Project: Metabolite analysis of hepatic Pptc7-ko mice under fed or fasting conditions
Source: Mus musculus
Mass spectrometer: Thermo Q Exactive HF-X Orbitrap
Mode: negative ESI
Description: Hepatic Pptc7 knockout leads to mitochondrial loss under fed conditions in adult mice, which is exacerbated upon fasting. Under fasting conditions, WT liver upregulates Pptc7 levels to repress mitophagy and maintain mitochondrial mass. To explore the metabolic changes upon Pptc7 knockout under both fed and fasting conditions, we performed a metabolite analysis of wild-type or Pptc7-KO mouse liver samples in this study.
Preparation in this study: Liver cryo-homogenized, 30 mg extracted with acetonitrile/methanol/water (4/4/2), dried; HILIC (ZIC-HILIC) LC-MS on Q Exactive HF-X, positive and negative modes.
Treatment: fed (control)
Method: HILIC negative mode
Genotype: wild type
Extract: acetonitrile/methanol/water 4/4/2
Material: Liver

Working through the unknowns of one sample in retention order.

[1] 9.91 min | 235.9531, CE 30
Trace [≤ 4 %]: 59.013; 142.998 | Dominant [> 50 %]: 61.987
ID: Reads as inorganic or metal-containing ion. This scan alone may not settle the call. Confidence 0.78.

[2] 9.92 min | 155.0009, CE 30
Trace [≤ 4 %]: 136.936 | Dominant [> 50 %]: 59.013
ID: Tentative formulas, best first: C3H7O5S-, score 0.68. Top candidate: [M-H]- of C3H8O5S. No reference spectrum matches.

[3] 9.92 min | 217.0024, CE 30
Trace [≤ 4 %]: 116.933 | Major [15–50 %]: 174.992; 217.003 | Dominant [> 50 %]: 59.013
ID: Neutral losses: C2H2O to 174.992. Tentative formulas, best first: C4H11O6P2-, score 0.25; C5H5N4O4S-, score 0.09. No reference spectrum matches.

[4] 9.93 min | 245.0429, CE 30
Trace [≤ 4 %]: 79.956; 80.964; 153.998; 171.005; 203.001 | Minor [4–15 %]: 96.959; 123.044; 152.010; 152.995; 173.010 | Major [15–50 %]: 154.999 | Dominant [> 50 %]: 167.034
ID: Ion formula C6H14O8P-; adduct and structure open. This scan alone may not settle the call.

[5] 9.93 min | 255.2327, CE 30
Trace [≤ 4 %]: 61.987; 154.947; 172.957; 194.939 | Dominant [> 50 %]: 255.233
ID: Ion formula C16H31O2-; adduct and structure open.

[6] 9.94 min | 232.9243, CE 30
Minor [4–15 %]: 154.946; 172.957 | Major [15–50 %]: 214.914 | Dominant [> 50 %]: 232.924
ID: Reads as inorganic or metal-containing ion. Confidence 0.80.

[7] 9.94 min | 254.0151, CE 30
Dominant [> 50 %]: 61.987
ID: Ion formula probably C6H8NO10-. Confidence 0.51.

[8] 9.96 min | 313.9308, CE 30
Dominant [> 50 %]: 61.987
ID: Reads as inorganic or metal-containing ion. This scan alone may not settle the call. Confidence 0.78.
